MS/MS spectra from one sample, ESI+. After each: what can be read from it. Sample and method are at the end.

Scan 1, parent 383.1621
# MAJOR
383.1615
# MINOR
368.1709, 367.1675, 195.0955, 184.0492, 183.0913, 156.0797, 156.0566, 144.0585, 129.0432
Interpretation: The ion is C22H19N6O+. A better scan would help confirm this. RT = 263 s

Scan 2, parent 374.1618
# MAJOR
374.1614 [C21H20N5O2+ precursor], 328.1555 [C20H18N5+ loss of CH2O2]
# MINOR
330.1646, 329.1605, 231.1139, 214.0845, 202.0871, 185.1072 [C12H13N2+], 158.0951, 134.0963 [C9H12N+]
Interpretation: [M+H]+ of C21H19N5O2, probably Cc1cc(CC(=O)O)cc(C)c1Nc1ccnc(Nc2ccc(C#N)cc2)n1. RT = 229 s.
Possible structures for C21H19N5O2 [M+H]+ (probability): 77% Cc1cc(CC(=O)O)cc(C)c1Nc1ccnc(Nc2ccc(C#N)cc2)n1; 23% other

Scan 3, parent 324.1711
# MAJOR
324.1709 [C19H22N3O2+ precursor], 279.1127 [C17H15N2O2+ loss of C2H7N], 252.1252 [C16H16N2O+•], 251.1185 [C16H15N2O+ loss of C3H7NO]
# MINOR
280.1155, 253.1292, 237.1030
Interpretation: Tentatively COc1ccc(-c2nc3ccc(C)cn3c2CC(=O)N(C)C)cc1 or a related isomer (C19H21N3O2, [M+H]+). Class: Azoles. RT = 222 s.
Possible structures for C19H21N3O2 [M+H]+ (probability): 13% COc1ccc(-c2nc3ccc(C)cn3c2CC(=O)N(C)C)cc1; 6% Cc1ccc(-c2[nH]c3cc(=O)c(C)cn3c2CC(=O)N(C)C)cc1; 5% Cc1ccc(-c2nc3c(O)cc(C)cn3c2CC(=O)N(C)C)cc1; 76% other

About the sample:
Organism or sample type: Homo sapiens
MS platform: maXis
Preparation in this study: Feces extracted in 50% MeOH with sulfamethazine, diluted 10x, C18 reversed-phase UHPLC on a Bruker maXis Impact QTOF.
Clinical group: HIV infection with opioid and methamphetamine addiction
Method: C18 RP-UHPLC, Bruker maXis Impact
Treatment: with buffer
Extract: 50% methanol
Material: feces
Study: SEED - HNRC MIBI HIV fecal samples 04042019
Keywords: CMI, SEED, HIV, fecal, Human
Accession: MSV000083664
